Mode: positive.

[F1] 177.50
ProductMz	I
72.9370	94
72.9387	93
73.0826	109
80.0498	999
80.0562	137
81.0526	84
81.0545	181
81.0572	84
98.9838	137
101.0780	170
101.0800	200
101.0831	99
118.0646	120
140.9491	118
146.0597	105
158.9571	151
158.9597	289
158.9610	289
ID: Unknown. Retention time: 86 s.

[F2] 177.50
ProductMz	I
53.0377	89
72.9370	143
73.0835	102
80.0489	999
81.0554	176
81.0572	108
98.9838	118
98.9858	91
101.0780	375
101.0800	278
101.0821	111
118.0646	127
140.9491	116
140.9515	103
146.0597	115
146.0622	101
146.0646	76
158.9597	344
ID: No confident match or formula. Retention time: 87 s.

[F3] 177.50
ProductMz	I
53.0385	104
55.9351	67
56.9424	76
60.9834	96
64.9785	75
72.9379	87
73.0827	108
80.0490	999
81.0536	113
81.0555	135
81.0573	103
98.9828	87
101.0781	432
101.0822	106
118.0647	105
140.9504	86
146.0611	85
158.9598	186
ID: No confident match or formula. Retention time: 88 s.

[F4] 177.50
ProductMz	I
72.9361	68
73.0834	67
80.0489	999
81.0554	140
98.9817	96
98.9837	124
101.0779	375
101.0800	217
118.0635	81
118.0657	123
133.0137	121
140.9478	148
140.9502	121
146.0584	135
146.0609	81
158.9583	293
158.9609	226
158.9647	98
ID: No annotation. Retention time: 90 s.

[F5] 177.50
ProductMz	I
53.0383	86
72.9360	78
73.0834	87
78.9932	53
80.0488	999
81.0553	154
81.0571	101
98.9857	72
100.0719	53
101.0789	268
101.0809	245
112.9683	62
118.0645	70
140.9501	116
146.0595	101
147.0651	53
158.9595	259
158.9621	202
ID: No confident match or formula. Retention time: 92 s.

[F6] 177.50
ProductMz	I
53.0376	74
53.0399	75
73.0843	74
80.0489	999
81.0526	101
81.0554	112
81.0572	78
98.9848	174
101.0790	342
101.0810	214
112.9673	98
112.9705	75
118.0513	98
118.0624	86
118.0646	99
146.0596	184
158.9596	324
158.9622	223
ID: Not annotated. Retention time: 93 s.

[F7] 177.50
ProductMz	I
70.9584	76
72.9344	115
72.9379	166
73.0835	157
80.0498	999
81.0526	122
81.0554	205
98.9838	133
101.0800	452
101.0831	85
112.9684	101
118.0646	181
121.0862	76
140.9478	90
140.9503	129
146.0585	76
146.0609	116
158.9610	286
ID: No annotation. Retention time: 95 s.

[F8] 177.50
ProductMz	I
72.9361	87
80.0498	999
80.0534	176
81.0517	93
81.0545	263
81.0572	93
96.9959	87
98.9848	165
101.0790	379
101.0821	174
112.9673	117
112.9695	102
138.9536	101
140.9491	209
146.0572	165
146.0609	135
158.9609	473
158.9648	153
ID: Unassigned. Retention time: 97 s.

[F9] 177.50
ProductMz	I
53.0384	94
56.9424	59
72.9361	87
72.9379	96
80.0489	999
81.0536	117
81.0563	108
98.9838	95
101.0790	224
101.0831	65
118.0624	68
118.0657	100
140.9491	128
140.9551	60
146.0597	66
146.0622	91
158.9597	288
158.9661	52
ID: Not annotated. Retention time: 98 s.

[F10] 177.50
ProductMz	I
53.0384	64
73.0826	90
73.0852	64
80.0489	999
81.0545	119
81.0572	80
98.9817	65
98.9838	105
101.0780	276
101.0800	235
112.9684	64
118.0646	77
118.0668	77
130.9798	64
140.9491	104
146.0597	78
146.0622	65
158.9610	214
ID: No annotation. Retention time: 99 s.

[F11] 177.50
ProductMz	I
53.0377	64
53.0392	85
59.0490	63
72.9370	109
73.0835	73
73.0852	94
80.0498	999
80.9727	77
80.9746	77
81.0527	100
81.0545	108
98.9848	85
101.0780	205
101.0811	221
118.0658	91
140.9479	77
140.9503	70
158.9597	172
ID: No confident match or formula. Retention time: 102 s.

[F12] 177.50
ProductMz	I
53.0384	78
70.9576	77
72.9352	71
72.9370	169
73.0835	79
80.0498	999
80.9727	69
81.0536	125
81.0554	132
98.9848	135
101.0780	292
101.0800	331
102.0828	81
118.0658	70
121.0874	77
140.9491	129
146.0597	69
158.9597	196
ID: Not annotated. Retention time: 103 s.

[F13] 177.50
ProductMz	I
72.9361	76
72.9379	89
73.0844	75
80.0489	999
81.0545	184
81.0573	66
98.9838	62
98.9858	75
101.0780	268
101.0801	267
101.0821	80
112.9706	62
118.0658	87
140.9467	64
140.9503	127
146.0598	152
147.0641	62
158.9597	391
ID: No annotation. Retention time: 105 s.

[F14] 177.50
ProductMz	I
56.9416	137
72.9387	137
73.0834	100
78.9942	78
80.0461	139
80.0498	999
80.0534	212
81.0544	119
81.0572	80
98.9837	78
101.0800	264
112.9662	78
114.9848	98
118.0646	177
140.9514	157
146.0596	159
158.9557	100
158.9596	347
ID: Not annotated. Retention time: 106 s.

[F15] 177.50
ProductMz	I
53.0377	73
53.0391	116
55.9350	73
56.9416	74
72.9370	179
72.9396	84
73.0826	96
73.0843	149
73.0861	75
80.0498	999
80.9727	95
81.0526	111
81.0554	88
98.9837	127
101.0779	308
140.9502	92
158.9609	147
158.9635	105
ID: No annotation. Retention time: 107 s.

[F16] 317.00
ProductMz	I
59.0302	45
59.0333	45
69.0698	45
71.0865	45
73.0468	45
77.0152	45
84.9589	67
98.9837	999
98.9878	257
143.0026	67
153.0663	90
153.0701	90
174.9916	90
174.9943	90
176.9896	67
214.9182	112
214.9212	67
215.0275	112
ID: No confident match or formula. Retention time: 107 s.

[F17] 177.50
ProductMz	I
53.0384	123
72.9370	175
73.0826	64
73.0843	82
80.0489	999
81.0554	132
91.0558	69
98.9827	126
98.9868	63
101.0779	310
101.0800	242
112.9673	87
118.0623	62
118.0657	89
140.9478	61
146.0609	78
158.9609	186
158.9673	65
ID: Not annotated. Retention time: 107 s.

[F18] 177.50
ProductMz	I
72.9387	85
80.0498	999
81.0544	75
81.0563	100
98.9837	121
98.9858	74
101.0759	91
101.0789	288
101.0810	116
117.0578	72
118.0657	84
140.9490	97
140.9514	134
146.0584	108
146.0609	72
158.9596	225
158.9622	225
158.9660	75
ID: Reads as inorganic or metal-containing ion. This scan alone may not settle the call. Estimated probability 0.78. Retention time: 108 s.

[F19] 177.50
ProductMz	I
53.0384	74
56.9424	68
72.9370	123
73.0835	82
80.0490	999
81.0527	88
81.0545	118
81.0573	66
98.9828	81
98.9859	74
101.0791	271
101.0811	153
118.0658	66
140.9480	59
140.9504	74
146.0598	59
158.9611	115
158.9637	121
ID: Reads as inorganic or metal-containing ion. This scan alone may not settle the call. Estimated probability 0.78. Retention time: 109 s.

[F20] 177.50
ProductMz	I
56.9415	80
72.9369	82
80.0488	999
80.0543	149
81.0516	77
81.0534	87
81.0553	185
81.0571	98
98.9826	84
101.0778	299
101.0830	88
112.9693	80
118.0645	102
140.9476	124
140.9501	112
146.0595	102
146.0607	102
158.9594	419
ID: Reads as inorganic or metal-containing ion. This scan alone may not settle the call. Estimated probability 0.78. Retention time: 109 s.

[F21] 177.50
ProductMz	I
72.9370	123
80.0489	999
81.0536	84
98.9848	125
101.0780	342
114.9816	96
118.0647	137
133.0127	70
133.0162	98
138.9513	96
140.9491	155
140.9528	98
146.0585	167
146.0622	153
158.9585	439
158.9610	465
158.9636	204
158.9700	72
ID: Reads as inorganic or metal-containing ion. This scan alone may not settle the call. Estimated probability 0.78. Retention time: 110 s.

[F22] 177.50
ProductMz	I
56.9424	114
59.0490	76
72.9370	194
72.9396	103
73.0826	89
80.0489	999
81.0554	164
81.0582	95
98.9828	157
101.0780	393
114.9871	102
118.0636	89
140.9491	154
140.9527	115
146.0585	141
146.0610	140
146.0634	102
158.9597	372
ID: Reads as inorganic or metal-containing ion. This scan alone may not settle the call. Estimated probability 0.78. Retention time: 110 s.

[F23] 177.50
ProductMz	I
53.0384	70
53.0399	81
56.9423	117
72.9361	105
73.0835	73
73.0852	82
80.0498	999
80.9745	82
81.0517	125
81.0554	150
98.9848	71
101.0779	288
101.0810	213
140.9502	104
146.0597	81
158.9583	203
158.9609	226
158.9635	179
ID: Reads as inorganic or metal-containing ion. This scan alone may not settle the call. Estimated probability 0.78. Retention time: 111 s.

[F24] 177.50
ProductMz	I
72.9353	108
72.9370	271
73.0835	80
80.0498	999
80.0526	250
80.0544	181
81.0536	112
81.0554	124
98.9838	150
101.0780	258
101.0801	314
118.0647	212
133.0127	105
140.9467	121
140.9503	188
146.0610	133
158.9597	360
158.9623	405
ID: Reads as inorganic or metal-containing ion. This scan alone may not settle the call. Estimated probability 0.78. Retention time: 112 s.

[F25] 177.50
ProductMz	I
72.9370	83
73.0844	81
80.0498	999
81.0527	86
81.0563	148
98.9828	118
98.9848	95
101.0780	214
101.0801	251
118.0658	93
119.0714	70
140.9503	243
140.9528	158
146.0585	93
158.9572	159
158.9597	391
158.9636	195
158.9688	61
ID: Reads as inorganic or metal-containing ion. This scan alone may not settle the call. Estimated probability 0.78. Retention time: 112 s.

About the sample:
Run type: blank
Method: in-house method, reversed-phase LC-HRMS
Tags: Network
Repository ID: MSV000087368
